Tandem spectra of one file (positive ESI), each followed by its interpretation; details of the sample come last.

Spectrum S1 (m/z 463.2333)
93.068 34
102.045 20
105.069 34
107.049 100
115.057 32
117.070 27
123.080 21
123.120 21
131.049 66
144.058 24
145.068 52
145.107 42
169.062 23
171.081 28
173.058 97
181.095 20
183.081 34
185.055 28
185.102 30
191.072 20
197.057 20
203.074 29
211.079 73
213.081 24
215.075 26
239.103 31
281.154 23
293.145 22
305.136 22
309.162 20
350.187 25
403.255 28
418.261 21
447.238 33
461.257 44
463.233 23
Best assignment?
Best ion formula, uncertain: C25H35O8+. Much of the strong signal is not assigned to this ion. Observed at 3.8 min.

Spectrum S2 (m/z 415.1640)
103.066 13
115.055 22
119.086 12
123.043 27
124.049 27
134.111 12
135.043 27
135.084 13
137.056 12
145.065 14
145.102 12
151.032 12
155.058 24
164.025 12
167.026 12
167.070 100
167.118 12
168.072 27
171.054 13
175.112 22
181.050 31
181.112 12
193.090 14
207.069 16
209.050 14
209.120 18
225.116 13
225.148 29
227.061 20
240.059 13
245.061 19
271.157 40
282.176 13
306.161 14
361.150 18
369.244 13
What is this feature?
By mass alone: 145.102 C11H13+, 119.086 C9H11+, 115.055 C9H7+. Observed at 3.5 min.

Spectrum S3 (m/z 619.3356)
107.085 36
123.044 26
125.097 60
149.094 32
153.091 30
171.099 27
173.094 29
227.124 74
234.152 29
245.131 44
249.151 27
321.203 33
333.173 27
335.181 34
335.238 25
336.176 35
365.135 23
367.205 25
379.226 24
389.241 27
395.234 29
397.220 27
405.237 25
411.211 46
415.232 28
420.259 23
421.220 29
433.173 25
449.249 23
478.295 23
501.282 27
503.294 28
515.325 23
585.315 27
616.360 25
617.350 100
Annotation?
By mass alone: 125.097 C8H13O+, 107.085 C8H11+. Observed at 4.7 min.

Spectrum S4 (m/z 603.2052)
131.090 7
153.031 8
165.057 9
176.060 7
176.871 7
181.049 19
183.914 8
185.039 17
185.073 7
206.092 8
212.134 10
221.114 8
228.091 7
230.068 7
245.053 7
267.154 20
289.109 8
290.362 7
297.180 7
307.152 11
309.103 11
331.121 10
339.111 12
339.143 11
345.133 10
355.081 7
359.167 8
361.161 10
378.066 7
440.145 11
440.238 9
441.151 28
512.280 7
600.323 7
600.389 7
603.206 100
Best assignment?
Best ion formula, uncertain: C28H36NaO13+. Observed at 3.3 min.

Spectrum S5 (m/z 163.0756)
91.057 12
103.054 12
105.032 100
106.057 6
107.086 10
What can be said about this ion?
The ion is C10H11O2+. This scan alone may not settle the call. Observed at 4.2 min.

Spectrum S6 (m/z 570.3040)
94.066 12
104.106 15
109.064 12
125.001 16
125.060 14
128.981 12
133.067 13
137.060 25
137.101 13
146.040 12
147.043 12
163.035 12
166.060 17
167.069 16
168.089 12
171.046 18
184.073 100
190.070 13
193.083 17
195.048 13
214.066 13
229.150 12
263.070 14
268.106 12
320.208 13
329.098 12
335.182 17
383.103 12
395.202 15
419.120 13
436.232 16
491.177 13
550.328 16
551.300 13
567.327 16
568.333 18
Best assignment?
By mass alone: 104.106 C5H14NO+, 94.066 C6H8N+. Often a marker: 104.106 (choline); isomers are possible. Observed at 3.7 min.

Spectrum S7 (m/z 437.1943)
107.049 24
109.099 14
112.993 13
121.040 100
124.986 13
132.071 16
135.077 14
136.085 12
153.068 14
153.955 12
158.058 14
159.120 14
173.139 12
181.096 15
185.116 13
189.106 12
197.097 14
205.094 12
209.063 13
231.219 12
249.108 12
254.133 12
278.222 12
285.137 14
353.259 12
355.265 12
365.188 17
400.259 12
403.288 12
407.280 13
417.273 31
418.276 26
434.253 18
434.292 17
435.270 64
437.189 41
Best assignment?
By mass alone: 173.139 C7H17N4O+. Observed at 5.1 min.

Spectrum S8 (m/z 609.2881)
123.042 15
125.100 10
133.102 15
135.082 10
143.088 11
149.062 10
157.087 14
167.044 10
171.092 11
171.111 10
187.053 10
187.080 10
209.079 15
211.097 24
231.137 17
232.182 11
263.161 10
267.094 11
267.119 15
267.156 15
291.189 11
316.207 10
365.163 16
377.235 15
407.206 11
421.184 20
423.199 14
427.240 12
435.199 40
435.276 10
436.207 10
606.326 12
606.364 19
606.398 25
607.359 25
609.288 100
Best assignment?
By mass alone: 171.092 C11H11N2+, 133.102 C10H13+. Observed at 4.8 min.

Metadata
Organism listed for the study: Homo sapiens
Instrument: maXis
Study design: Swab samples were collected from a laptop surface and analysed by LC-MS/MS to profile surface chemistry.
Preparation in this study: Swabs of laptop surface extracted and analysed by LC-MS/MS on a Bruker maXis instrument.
Material: laptop surface swab
Setting: laptop surface
Study: laptop v3
